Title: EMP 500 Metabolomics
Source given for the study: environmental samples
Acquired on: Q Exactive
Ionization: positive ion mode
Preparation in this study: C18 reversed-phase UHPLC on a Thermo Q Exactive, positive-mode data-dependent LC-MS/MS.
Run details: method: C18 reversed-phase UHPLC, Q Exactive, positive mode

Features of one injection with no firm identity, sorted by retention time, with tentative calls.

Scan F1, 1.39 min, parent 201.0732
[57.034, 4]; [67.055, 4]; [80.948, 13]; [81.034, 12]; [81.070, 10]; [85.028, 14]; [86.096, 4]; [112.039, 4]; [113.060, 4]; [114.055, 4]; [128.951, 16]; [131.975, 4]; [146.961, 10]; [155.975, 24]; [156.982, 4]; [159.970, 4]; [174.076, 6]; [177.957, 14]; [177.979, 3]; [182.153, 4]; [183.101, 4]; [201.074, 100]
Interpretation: Reads as inorganic or metal-containing ion. A better scan would help confirm this. (p = 0.78)

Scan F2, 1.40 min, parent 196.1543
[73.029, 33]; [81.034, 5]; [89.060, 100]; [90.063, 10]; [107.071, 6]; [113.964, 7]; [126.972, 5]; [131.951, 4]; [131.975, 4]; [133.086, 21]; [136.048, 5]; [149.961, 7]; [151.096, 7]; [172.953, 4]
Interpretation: [M+NH4]+ of C8H18O4; best candidate, uncertain: 2-[2-(2-Ethoxyethoxy)ethoxy]ethanol, CCOCCOCCOCCO. (p = 0.66).
Possible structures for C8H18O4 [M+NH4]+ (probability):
2-[2-(2-Ethoxyethoxy)ethoxy]ethanol, CCOCCOCCOCCO, p=0.66
none of these, p=0.34
Assigned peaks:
151.096: C6H15O4+ (loss of C2H7N)
133.086: C6H13O3+ (loss of C2H9NO)
107.071: C4H11O3+ (loss of C4H11NO)
89.060: C4H9O2+
81.034: C5H5O+
73.029: C3H5O2+

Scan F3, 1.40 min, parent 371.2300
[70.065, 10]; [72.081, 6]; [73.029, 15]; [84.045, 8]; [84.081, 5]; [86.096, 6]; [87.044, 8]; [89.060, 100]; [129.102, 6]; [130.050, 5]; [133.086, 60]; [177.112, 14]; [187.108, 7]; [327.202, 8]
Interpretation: C17H31N4O5+; most likely C17H30N4O5 as [M+H]+. No structure assigned. A better scan would help confirm this. (p = 0.76).
Assigned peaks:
327.202: C15H27N4O4+ (loss of C2H4O)
187.108: C8H15N2O3+
130.050: C5H8NO3+
129.102: C6H13N2O+
87.044: C4H7O2+
86.096: C5H12N+
84.081: C5H10N+
84.045: C4H6NO+
73.029: C3H5O2+
72.081: C4H10N+
70.065: C4H8N+

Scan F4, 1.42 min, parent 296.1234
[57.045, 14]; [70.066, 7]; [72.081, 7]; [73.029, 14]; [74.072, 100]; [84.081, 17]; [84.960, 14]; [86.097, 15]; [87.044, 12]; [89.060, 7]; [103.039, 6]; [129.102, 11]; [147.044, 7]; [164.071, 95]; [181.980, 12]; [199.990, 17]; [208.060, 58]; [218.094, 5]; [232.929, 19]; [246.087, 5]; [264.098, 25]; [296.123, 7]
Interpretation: C13H18N3O5+; most likely C13H17N3O5 as [M+H]+. No structure assigned. (p = 0.72).
Assigned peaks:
296.123: C13H18N3O5+ precursor
264.098: C12H14N3O4+ (loss of CH4O)
246.087: C12H12N3O3+ (loss of CH6O2)
208.060: C10H10NO4+ (loss of C3H8N2O)
164.071: C9H10NO2+
147.044: C9H7O2+
129.102: C6H13N2O+
103.039: C4H7O3+
89.060: C4H9O2+
87.044: C4H7O2+
86.097: C5H12N+
84.081: C5H10N+
73.029: C3H5O2+
72.081: C4H10N+
70.066: C4H8N+
57.045: C2H5N2+

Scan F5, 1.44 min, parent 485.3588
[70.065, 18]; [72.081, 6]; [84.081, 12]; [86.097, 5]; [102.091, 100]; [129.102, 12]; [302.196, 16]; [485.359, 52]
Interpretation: [M+H]+ of C26H48N2O6; best candidate, uncertain: CC1(C)CC(OC(=O)CCC(=O)OC2CC(C)(C)N(CCO)C(C)(C)C2)CC(C)(C)N1CCO. (p = 0.69).
Possible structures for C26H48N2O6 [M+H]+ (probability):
CC1(C)CC(OC(=O)CCC(=O)OC2CC(C)(C)N(CCO)C(C)(C)C2)CC(C)(C)N1CCO, p=0.69
CCON1C(C)(C)CC(OC(=O)CCC(=O)OC2CC(C)(C)N(OCC)C(C)(C)C2)CC1(C)C, p=0.04
none of these, p=0.27
Assigned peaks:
485.359: C26H49N2O6+ precursor
302.196: C15H28NO5+
129.102: C6H13N2O+
102.091: C5H12NO+
86.097: C5H12N+
84.081: C5H10N+
72.081: C4H10N+
70.065: C4H8N+

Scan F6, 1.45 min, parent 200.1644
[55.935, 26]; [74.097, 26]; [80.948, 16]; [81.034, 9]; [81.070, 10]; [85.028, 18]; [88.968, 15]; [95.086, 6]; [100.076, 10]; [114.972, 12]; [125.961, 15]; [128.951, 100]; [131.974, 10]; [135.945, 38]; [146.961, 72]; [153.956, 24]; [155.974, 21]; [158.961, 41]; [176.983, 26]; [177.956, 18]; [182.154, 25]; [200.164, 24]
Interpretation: Ion formula C11H22NO2+; adduct and structure open. A better scan would help confirm this. Much of the strong signal is not assigned to this ion.

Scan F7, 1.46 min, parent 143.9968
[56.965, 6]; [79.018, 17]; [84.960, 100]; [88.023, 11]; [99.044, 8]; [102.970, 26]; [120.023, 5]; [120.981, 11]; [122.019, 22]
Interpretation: By mass alone: 79.018 C5H3O+.

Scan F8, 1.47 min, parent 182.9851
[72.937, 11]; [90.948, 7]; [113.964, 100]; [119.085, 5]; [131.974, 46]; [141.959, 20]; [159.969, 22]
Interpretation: Reads as inorganic or metal-containing ion. (p = 0.80)

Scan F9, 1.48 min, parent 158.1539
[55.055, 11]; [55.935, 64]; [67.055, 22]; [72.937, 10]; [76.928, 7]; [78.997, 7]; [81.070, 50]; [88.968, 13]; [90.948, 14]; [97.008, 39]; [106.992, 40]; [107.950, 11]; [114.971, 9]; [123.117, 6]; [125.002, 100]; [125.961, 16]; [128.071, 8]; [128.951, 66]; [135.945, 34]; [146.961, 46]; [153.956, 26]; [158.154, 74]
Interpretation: Ion formula C9H20NO+; adduct and structure open. A better scan would help confirm this. Much of the strong signal is not assigned to this ion.

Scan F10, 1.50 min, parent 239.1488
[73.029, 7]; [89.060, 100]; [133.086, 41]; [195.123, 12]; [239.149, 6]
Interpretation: [M+H]+ of C10H22O6, probably pentaethylene glycol, OCCOCCOCCOCCOCCO. (p = 0.88).
Possible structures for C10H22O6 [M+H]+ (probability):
pentaethylene glycol, OCCOCCOCCOCCOCCO, p=0.88
none of these, p=0.12
Assigned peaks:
239.149: C10H23O6+ precursor
195.123: C8H19O5+ (loss of C2H4O)
133.086: C6H13O3+ (*CCOCCOCCO)
89.060: C4H9O2+ (*CCOCCO)
73.029: C3H5O2+

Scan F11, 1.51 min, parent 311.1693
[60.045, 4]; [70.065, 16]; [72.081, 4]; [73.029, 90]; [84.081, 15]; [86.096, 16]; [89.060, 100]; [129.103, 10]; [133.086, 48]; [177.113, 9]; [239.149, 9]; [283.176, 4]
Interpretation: By mass alone: 133.086 C6H13O3+, 129.103 C6H13N2O+, 89.060 C4H9O2+, 86.096 C5H12N+, 84.081 C5H10N+, 73.029 C3H5O2+, 70.065 C4H8N+. Possible markers: 133.086 (polyethylene glycol unit), 89.060 (polyethylene glycol unit), 86.096 (leucine or isoleucine immonium).

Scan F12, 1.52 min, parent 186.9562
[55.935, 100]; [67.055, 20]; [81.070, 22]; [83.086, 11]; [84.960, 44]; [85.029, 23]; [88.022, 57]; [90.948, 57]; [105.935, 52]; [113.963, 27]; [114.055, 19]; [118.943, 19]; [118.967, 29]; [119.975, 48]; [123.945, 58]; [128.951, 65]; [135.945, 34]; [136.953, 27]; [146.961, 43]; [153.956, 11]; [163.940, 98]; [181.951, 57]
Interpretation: Reads as inorganic or metal-containing ion. (p = 0.80)

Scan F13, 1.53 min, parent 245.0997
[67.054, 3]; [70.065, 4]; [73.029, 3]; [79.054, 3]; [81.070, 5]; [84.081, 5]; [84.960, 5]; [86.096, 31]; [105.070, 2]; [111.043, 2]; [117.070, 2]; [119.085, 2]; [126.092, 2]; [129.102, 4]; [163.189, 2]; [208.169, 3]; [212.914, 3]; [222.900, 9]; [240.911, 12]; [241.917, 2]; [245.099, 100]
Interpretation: By mass alone: 129.102 C6H13N2O+, 126.092 C7H12NO+, 119.085 C9H11+, 117.070 C9H9+, 105.070 C8H9+, 86.096 C5H12N+, 84.081 C5H10N+, 81.070 C6H9+, 79.054 C6H7+, 73.029 C3H5O2+, 70.065 C4H8N+, 67.054 C5H7+. Possible markers: 86.096 (leucine or isoleucine immonium).

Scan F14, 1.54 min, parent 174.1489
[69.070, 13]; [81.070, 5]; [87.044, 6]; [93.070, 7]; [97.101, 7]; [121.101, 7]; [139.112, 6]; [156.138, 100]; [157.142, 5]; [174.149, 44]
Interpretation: [M+H]+ of C9H19NO2; best candidate, uncertain: 9-aminononanoic acid, NCCCCCCCCC(=O)O. (p = 0.67).
Possible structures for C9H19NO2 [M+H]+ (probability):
9-aminononanoic acid, NCCCCCCCCC(=O)O, p=0.67
none of these, p=0.33
Assigned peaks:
174.149: C9H20NO2+ precursor
156.138: C9H18NO+ (loss of H2O)
139.112: C9H15O+ (loss of H2O + NH3)
121.101: C9H13+ (loss of 2 H2O + NH3)
97.101: C7H13+ (loss of C2H7NO2)
93.070: C7H9+ (loss of C2H11NO2)
87.044: C4H7O2+ (loss of C5H13N)
81.070: C6H9+ (loss of C3H11NO2)
69.070: C5H9+

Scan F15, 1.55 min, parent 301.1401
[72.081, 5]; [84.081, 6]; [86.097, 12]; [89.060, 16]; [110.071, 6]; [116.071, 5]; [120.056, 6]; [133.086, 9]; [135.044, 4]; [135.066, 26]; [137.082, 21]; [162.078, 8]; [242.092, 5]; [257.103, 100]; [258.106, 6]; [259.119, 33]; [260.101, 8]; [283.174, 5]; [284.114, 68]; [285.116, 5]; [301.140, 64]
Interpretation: Ion formula probably C14H17N6O2+. (p = 0.66).
Assigned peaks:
301.140: C14H17N6O2+ precursor
284.114: C14H14N5O2+ (loss of NH3)
259.119: C13H15N4O2+ (loss of CH2N2)
257.103: C13H13N4O2+ (loss of CH4N2)
242.092: C13H12N3O2+ (loss of CH5N3)
162.078: C7H8N5+
137.082: C6H9N4+
135.066: C6H7N4+
135.044: C8H7O2+
120.056: C6H6N3+
116.071: C5H10NO2+
110.071: C5H8N3+
86.097: C5H12N+
84.081: C5H10N+
72.081: C4H10N+
